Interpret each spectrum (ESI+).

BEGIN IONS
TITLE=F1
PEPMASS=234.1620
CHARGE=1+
55.0549 332 C4H7+
57.0706 307 C4H9+
69.0705 470 C5H9+
71.0862 138 C5H11+
81.0705 258 C6H9+
83.0861 896 C6H11+
86.0606 161 C4H8NO+
93.0704 120 C7H9+
95.0860 194 C7H11+
97.0653 201 C6H9O+
97.1016 614 C7H13+
100.0761 258 C5H10NO+
107.0860 195 C8H11+
111.0808 214 C7H11O+
114.0916 198 C6H12NO+
121.1014 176 C9H13+
125.0964 134 C8H13O+
128.1071 117 C7H14NO+
163.1482 452
181.1588 226
198.1853 259 C12H24NO+ (loss of HCl)
234.1621 999 C12H25ClNO+ precursor
END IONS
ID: Best ion formula, uncertain: C12H25ClNO+. (p = 0.54). RT 9.4 min.
Structure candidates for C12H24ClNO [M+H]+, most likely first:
12-chlorododecanamide, NC(=O)CCCCCCCCCCCCl, p=37%
none of these, p=63%

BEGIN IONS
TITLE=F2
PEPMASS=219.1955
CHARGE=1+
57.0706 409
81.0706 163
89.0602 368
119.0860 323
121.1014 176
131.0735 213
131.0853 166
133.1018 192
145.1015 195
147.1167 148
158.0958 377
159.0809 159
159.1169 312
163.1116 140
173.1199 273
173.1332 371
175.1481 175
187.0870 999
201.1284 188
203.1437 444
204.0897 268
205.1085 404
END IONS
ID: Ion formula C12H27O3+; adduct and structure open. A better scan would help confirm this. RT 9.4 min.

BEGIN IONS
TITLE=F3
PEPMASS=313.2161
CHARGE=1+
69.0705 204 C5H9+
95.0858 183 C7H11+
105.0338 689 C7H5O+
115.0756 246 C6H11O2+
131.0855 125 C10H11+
143.0854 103 C11H11+
147.1168 855 C11H15+
155.0846 83
157.1010 197 C12H13+
169.1011 615 C13H13+
171.1169 264 C13H15+
173.1326 280 C13H17+
183.1169 218 C14H15+
185.1322 173 C14H17+
187.1479 145 C14H19+
195.1171 84 C15H15+
197.1326 224 C15H17+
211.1480 776 C16H19+
225.1638 716 C17H21+ (loss of C4H8O2)
267.2104 999
268.2620 88
313.2157 194 C21H29O2+ precursor
END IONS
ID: Ion formula C21H29O2+; adduct and structure open. Likely class: Prenol lipids. (p = 1.00). RT 9.5 min.

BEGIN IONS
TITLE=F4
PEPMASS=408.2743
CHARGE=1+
57.0706 102 C4H9+
74.0970 999 C4H12N+
77.9128 54
187.8226 52
223.0444 91
END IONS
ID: Best ion formula, uncertain: C23H38NO5+. A better scan would help confirm this. (p = 0.81). RT 9.5 min.

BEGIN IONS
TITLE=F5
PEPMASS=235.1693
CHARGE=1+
57.0706 160 C4H9+
81.0705 43 C6H9+
95.0858 77 C7H11+
109.1013 71 C8H13+
119.0857 96 C9H11+
121.1016 117 C9H13+
133.1015 59 C10H13+
135.1171 42 C10H15+
137.0961 58 C9H13O+ (loss of C6H10O)
147.1169 56 C11H15+ (loss of C4H8O2)
161.0973 45 C11H13O+ (loss of C4H10O)
161.1325 43 C12H17+ (loss of C3H6O2)
175.1483 57 C13H19+ (loss of C2H4O2)
179.1067 999 C11H15O2+ (loss of C4H8)
189.1636 51 C14H21+ (loss of CH2O2)
235.1694 857 C15H23O2+ precursor
END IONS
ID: Ion C15H23O2+, likely [M+H]+ of C15H22O2; structure open. (p = 0.87). RT 9.5 min.

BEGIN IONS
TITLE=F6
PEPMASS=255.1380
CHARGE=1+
57.0706 48 C4H9+
91.0547 218 C7H7+
103.0546 42 C8H7+
105.0339 999 C7H5O+
115.0546 195 C9H7+
131.0855 87 C10H11+
135.0805 73 C9H11O+
149.0960 82 C10H13O+
159.0805 222 C11H11O+ (loss of C6H8O)
163.0753 79 C10H11O2+ (loss of C7H8)
167.0857 51 C13H11+ (loss of C4H8O2)
179.0855 71 C14H11+ (loss of C3H8O2)
181.0647 43 C13H9O+ (loss of C4H10O)
181.1015 49 C14H13+ (loss of C3H6O2)
194.1090 185 C15H14+•
199.0751 78 C13H11O2+ (loss of C4H8)
209.1325 362 C16H17+ (loss of CH2O2)
222.1039 375 C16H14O+•
227.1432 108 C16H19O+ (loss of CO)
237.1275 229 C17H17O+ (loss of H2O)
255.1379 189 C17H19O2+ precursor
END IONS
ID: Ion C17H19O2+, likely [M+H]+ of C17H18O2; structure open. (p = 0.87). RT 9.5 min.

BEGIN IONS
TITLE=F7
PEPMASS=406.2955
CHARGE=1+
57.0705 113 C4H9+
74.0970 999 C4H12N+
303.3440 100
END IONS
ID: Best ion formula, uncertain: C24H40NO4+. A better scan would help confirm this. (p = 0.80). RT 9.5 min.

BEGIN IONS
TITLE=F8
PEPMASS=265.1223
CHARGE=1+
81.0703 23 C6H9+
93.0703 23 C7H9+
95.0860 29 C7H11+
109.1015 17
121.1013 17
209.0597 185 C14H9O2+ (loss of C4H8)
218.0738 22
218.1614 48
219.0802 41 C16H11O+ (loss of C2H6O)
221.0582 21
236.0829 22
237.0909 388 C16H13O2+ (loss of C2H4)
247.1120 23 C18H15O+ (loss of H2O)
248.1197 22
249.0911 49 C17H13O2+ (loss of CH4)
250.0988 19
265.1223 999 C18H17O2+ precursor
END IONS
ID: Ion C18H17O2+, likely [M+H]+ of C18H16O2; structure open. (p = 0.83). RT 9.5 min.
Structure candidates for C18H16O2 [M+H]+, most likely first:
1,2-diethylanthracene-9,10-dione, CCc1ccc2c(c1CC)C(=O)c1ccccc1C2=O, p=12%
1,3-diethylanthracene-9,10-dione, CCc1cc(CC)c2c(c1)C(=O)c1ccccc1C2=O, p=4%
2,3-diethylanthracene-9,10-dione, CCc1cc2c(cc1CC)C(=O)c1ccccc1C2=O, p=4%
none of these, p=80%

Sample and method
Source given for the study: environmental samples
Instrument: Q Exactive HF
Preparation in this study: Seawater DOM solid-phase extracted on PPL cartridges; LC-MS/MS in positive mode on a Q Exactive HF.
Extract: PPL solid-phase extraction
Material: seawater dissolved organic matter
Setting: ocean cast 43
Method: LC-MS/MS positive mode, Q Exactive HF
Dataset: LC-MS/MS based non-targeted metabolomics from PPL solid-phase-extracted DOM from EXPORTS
Tags: DOM, LC-MS/MS
Repository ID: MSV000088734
